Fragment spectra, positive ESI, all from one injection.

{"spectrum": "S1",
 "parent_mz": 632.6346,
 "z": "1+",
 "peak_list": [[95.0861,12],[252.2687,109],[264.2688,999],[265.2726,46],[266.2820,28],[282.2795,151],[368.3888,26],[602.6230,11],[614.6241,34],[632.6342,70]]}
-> The ion is C42H82NO2+. Retention 781 s. Energy setting: 25.

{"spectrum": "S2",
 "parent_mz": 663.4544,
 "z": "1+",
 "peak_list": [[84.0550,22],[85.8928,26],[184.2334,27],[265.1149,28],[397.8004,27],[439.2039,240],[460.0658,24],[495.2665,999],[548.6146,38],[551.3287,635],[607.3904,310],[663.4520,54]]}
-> Likely Tris(2,4-di-tert-butylphenyl)phosphate, CC(C)(C)c1ccc(OP(=O)(Oc2ccc(C(C)(C)C)cc2C(C)(C)C)Oc2ccc(C(C)(C)C)cc2C(C)(C)C)c(C(C)(C)C)c1 (C42H63O4P, [M+H]+). Retention 782 s. Energy setting: 25.

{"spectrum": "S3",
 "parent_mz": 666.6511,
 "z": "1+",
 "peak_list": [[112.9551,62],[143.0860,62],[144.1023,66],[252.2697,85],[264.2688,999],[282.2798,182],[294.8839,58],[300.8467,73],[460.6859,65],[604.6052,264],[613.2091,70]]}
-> Fragments with one fitting formula: 144.1023 C7H14NO2+, 143.0860 C11H11+. No formula scored well. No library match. Retention 783 s. Energy setting: 25.

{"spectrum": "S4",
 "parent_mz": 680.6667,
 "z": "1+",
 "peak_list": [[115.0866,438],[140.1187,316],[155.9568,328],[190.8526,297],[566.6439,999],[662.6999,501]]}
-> Likely inorganic or metal-containing ion. Retention 783 s. Energy setting: 25.

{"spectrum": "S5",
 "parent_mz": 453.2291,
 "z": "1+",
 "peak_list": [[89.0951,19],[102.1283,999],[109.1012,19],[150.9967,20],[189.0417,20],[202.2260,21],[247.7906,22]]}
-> Fragments with one fitting formula: 102.1283 C6H16N+. Formula candidates: C28H29N4O2+ 0.45. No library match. Retention 789 s. Energy setting: 25.

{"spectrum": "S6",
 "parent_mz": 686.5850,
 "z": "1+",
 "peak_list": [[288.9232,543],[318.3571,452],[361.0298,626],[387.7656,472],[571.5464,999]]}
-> The ion is C42H81KNO3+. Another ion of the same compound would help confirm this. Retention 790 s. Energy setting: 25.

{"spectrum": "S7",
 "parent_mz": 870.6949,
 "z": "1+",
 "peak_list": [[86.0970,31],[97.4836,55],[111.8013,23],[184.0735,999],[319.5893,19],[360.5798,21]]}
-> Ion C50H97NO8P+, likely [M+H]+ of C50H96NO8P; structure open. Retention 798 s. Energy setting: 25.

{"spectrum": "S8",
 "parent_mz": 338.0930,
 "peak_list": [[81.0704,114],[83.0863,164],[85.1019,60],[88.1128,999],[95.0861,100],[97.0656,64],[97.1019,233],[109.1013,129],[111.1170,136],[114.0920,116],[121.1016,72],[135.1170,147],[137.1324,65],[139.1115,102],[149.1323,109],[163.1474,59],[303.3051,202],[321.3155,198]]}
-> Fragments with one fitting formula: 135.1170 C10H15+, 111.1170 C8H15+, 97.1019 C7H13+, 88.1128 C5H14N+, 83.0863 C6H11+. No formula scored well. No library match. The spectrum may be mixed. Retention 800 s. Energy setting: 25.

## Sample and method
Species: Homo sapiens
Mass spectrometer: Thermo Q Exactive Orbitrap
Run details: a blank or control run
This injection: extract: methanol-chloroform lipid extraction; medium: DMEM with 10% fetal bovine serum; strain: RCC4; method: positive ion mode; material: renal cancer cells; genotype: control shRNA (shNC)
Data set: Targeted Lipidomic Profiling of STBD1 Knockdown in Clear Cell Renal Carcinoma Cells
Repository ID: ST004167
